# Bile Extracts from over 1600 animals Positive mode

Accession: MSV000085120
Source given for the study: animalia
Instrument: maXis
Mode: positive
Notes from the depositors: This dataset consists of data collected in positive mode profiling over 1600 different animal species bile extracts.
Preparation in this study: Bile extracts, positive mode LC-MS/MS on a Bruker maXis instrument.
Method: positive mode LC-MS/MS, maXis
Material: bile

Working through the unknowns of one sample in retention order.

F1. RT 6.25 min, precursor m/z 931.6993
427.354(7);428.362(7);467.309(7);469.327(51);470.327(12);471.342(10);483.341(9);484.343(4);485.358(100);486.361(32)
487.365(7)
Tentative composition C56H97O10+. What was isolated is the M+2 isotope of that ion. Confidence 0.64.

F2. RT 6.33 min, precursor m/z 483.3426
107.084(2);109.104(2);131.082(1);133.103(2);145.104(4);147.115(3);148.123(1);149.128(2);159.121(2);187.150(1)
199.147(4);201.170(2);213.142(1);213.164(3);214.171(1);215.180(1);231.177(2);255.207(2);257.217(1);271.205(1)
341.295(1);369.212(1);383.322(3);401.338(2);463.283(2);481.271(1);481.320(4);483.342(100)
Tentative composition C29H48NaO4+. Another ion of the same compound would help confirm this.

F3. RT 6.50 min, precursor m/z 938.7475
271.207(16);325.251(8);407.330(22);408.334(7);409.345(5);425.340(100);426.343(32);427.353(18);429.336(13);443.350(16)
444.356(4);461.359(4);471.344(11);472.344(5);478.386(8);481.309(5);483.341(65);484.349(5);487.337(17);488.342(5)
Tentative composition C58H100NO8+. Another ion of the same compound would help confirm this. Confidence 0.72.
Fragment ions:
271.207 = C19H27O+
325.251 = C23H33O+
407.330 = C29H43O+
409.345 = C29H45O+
425.340 = C29H45O2+
427.353 = C29H47O2+
429.336 = C28H45O3+
443.350 = C29H47O3+
461.359 = C29H49O4+
471.344 = C30H47O4+
472.344 = C29H46NO4+
478.386 = C29H52NO4+
481.309 = C34H41O2+

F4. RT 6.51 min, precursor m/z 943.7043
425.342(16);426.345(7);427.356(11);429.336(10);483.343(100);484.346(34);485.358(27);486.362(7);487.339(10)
Tentative composition C58H96NaO8+. Another ion of the same compound would help confirm this. Confidence 0.66.

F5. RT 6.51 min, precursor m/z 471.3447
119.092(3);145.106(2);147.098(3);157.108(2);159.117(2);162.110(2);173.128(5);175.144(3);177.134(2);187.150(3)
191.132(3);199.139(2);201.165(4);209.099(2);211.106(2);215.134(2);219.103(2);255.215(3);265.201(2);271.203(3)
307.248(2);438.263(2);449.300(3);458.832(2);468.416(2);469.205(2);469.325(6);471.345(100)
Composition C30H47O4+; not identified further. A better scan would help confirm this.

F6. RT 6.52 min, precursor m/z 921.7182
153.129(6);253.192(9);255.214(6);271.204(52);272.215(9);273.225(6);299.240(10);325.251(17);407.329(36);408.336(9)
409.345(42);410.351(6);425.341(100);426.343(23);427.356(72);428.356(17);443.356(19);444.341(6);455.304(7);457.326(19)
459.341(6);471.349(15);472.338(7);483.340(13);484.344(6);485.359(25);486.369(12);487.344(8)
Tentative composition C58H97O8+. Another ion of the same compound would help confirm this. Confidence 0.73.
Fragment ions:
153.129 = C10H17O+
253.192 = C19H25+
271.204 = C19H27O+
325.251 = C23H33O+
407.329 = C29H43O+
409.345 = C29H45O+
425.341 = C29H45O2+
427.356 = C29H47O2+
471.349 = C30H47O4+
485.359 = C31H49O4+
487.344 = C30H47O5+

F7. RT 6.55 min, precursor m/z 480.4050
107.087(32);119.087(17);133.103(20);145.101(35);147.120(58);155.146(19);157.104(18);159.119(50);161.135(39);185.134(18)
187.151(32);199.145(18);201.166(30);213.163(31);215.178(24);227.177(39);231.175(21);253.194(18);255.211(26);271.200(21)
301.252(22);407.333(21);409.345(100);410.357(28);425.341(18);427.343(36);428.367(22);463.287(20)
Tentative composition C29H54NO4+.

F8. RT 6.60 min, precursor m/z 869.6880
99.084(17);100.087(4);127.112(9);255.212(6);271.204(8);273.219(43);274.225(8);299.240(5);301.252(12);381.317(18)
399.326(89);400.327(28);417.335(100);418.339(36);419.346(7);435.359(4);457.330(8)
Tentative composition C54H93O8+. Likely class: Steroids and steroid derivatives. Another ion of the same compound would help confirm this. Confidence 0.85.
Fragment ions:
127.112 = C8H15O+
255.212 = C19H27+
271.204 = C19H27O+
273.219 = C19H29O+
301.252 = C21H33O+
381.317 = C27H41O+
399.326 = C27H43O2+
417.335 = C27H45O3+
435.359 = C31H47O+
457.330 = C29H45O4+

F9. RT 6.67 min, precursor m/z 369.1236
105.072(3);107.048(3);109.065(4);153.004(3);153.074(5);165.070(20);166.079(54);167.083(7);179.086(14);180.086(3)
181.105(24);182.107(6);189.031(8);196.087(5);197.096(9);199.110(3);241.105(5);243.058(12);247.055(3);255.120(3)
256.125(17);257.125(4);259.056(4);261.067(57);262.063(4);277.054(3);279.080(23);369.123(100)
Ion C21H22O4P+, likely [M+H]+ of C21H21O4P; structure open. Likely class: Organic phosphoric acids and derivatives. Confidence 0.97.
Fragment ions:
107.048 = C7H7O+
109.065 = C7H9O+
165.070 = C13H9+
179.086 = C14H11+
189.031 = C7H10O4P+
197.096 = C14H13O+
369.123 = C21H22O4P+ precursor
Candidates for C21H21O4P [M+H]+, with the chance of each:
Tri-o-tolyl phosphate, Cc1ccccc1OP(=O)(Oc1ccccc1C)Oc1ccccc1C: 21%
Tris(4-methylphenyl) phosphate, Cc1ccc(OP(=O)(Oc2ccc(C)cc2)Oc2ccc(C)cc2)cc1: 15%
Tri-m-Tolyl Phosphate, Cc1cccc(OP(=O)(Oc2cccc(C)c2)Oc2cccc(C)c2)c1: 11%
Cc1ccc(OP(=O)(Oc2cccc(C)c2)Oc2cccc(C)c2)cc1: 3%
something else: 50%

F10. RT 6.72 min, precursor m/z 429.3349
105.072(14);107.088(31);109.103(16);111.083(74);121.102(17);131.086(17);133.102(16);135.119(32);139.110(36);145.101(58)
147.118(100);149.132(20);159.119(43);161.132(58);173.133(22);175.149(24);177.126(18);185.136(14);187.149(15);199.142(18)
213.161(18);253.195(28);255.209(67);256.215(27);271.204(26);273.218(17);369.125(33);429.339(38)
Tentative composition C28H45O3+. Some main peaks are unassigned, so the spectrum may be mixed.

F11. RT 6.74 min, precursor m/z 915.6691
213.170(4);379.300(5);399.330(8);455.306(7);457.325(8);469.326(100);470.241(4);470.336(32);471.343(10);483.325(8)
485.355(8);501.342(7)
Tentative composition C58H89O8+. What was isolated is the M+2 isotope of that ion. Confidence 0.57.

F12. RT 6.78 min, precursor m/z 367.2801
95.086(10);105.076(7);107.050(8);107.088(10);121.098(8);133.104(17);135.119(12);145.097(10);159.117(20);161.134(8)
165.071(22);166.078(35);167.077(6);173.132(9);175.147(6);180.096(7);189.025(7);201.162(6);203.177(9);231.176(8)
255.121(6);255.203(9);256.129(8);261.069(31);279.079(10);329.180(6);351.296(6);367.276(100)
Low-mass fragments fit 159.117 C12H15+, 95.086 C7H11+. Formula: undetermined. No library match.

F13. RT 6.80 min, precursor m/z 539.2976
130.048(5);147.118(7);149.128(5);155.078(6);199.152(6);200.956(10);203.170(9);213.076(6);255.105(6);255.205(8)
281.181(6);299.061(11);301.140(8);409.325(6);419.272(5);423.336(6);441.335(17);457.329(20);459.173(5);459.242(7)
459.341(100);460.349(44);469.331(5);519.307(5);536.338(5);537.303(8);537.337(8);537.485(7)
Tentative composition C27H48NaO7S+. Likely class: Steroids and steroid derivatives. Confidence 0.57.
Fragment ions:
147.118 = C11H15+
199.152 = C12H23S+
213.076 = C10H13O5+
255.105 = C13H19O3S+
409.325 = C23H46NaO4+
419.272 = C23H40NaO5+
441.335 = C27H46NaO3+ (H2O4S lost)
457.329 = C27H46NaO4+ (H2O3S lost)
459.341 = C27H48NaO4+ (SO3 lost)

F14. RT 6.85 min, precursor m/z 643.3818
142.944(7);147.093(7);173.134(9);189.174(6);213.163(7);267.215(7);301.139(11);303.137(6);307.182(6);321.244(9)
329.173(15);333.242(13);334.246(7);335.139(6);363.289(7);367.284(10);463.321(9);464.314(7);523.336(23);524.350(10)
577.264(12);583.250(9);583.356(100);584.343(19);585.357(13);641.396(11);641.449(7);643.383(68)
Tentatively CC(=O)OCC(CCCC(C)C1CCC2C3C(OC(C)=O)CC4CC(OC(C)=O)CCC4(C)C3CC(O)C12C)COC(C)=O or a related isomer (C35H56O9, [M+Na]+). Confidence 0.55.
Fragment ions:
173.134 = C13H17+
213.163 = C16H21+
301.139 = C16H22NaO4+
321.244 = C20H33O3+
463.321 = C29H44NaO3+
583.356 = C33H52NaO7+ (C2H4O2 lost)
643.383 = C35H56NaO9+ precursor
Candidates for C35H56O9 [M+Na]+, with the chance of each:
CC(=O)OCC(CCCC(C)C1CCC2C3C(OC(C)=O)CC4CC(OC(C)=O)CCC4(C)C3CC(O)C12C)COC(C)=O: 34%
something else: 66%

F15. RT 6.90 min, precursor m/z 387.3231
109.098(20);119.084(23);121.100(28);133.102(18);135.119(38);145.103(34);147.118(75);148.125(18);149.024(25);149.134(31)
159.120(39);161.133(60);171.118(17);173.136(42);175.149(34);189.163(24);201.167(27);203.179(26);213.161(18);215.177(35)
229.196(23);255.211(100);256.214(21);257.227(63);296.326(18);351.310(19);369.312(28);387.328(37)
Tentative composition C26H43O2+. Another ion of the same compound would help confirm this. Some main peaks are unassigned, so the spectrum may be mixed.

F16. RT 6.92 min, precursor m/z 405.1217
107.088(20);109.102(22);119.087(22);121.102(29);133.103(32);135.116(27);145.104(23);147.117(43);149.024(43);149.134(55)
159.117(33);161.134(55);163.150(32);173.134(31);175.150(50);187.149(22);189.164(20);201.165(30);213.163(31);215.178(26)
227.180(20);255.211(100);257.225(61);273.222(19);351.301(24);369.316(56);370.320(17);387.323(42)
Tentative composition C22H23NaO4P+. Another ion of the same compound would help confirm this. Some main peaks are unassigned, so the spectrum may be mixed.

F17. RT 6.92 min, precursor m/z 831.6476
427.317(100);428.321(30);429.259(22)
Tentative composition C52H88NaO6+. Confidence 0.72.

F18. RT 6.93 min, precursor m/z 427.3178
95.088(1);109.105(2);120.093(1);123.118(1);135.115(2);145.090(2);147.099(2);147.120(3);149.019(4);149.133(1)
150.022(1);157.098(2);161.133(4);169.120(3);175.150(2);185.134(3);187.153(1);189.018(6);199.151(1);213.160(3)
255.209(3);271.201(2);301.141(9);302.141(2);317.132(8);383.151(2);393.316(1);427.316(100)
Low-mass fragments fit 161.133 C12H17+, 149.133 C11H17+, 123.118 C9H15+. Formula: undetermined. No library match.

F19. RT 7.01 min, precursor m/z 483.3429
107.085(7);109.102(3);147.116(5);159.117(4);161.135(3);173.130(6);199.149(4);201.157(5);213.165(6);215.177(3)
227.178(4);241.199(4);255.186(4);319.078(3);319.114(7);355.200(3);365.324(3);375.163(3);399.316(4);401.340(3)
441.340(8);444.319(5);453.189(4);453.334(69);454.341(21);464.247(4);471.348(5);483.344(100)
Tentative composition C26H47N2O6+. Another ion of the same compound would help confirm this. Confidence 0.60.
Fragment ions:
107.085 = C8H11+
109.102 = C8H13+
147.116 = C11H15+
159.117 = C12H15+
199.149 = C15H19+
213.165 = C16H21+
215.177 = C11H23N2O2+
227.178 = C17H23+
255.186 = C17H23N2+
401.340 = C22H45N2O4+ (C4H2O2 lost)
453.334 = C25H45N2O5+ (CH2O lost)
483.344 = C26H47N2O6+ precursor
